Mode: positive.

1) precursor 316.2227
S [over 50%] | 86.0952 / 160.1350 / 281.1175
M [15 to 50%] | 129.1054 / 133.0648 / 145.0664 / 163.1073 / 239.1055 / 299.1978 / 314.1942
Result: Best ion formula, uncertain: C15H30N3O4+. A better scan would help confirm this. Elutes at 198 s.

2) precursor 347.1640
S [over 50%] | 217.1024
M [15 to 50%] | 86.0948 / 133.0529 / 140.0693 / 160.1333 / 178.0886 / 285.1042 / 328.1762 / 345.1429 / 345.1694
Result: Formula: undetermined. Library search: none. Elutes at 192 s.

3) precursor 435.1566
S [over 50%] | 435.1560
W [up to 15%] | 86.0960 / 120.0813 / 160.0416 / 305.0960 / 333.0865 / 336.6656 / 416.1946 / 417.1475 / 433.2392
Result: Likely formula C19H28N2O6S ([M+Na]+, ion C19H28N2NaO6S+). This ion alone may not settle the call. Estimated probability 0.91. Elutes at 194 s.
Assigned peaks: m/z 435.1560 precursor | m/z 417.1475 C19H26N2NaO5S+ | m/z 160.0416 C4H11NNaO2S+ | m/z 120.0813 C8H10N+ | m/z 86.0960 C5H12N+

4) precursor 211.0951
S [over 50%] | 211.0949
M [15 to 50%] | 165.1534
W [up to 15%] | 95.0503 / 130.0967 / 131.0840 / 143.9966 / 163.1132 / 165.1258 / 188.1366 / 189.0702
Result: Best ion formula, uncertain: C9H16NaO4+. This ion alone may not settle the call. Elutes at 193 s.

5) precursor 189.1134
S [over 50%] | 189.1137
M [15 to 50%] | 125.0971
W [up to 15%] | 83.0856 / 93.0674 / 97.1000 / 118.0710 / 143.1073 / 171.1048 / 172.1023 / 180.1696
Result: Best ion formula, uncertain: C9H17O4+. A better scan would help confirm this. Elutes at 193 s.

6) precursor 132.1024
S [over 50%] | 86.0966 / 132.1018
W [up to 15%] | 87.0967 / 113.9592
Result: Tentatively Leucine, CC(C)CC(N)C(=O)O or a related isomer (C6H13NO2, [M+H]+). Class: Carboxylic acids and derivatives. Estimated probability 0.61. Elutes at 197 s.
Ranked candidates for C6H13NO2 [M+H]+: Leucine, CC(C)CC(N)C(=O)O: 61% | Isoleucine, CCC(C)C(N)C(=O)O: 7% | not listed: 32%
Assigned peaks: m/z 132.1018 precursor | m/z 86.0966 C5H12N+

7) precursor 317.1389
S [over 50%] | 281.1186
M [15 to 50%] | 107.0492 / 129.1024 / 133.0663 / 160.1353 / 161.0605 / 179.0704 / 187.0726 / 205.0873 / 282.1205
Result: Mass differences fit 2 H2O to 281.1186. Formula: undetermined. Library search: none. Elutes at 195 s.

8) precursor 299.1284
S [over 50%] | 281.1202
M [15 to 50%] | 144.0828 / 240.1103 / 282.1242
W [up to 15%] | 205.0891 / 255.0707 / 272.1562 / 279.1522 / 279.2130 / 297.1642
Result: Composition C18H19O4+; not identified further. A better scan would help confirm this. Elutes at 195 s.

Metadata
Organism: Mus musculus
Acquired on: maXis
Method: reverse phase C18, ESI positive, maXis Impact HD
Extract: ethanol-water (9:1)
Material: feces
Time: 5 months
Health: FVB none
Antibiotics: none
Strain: FVB
Treatment: normal chow diet
Data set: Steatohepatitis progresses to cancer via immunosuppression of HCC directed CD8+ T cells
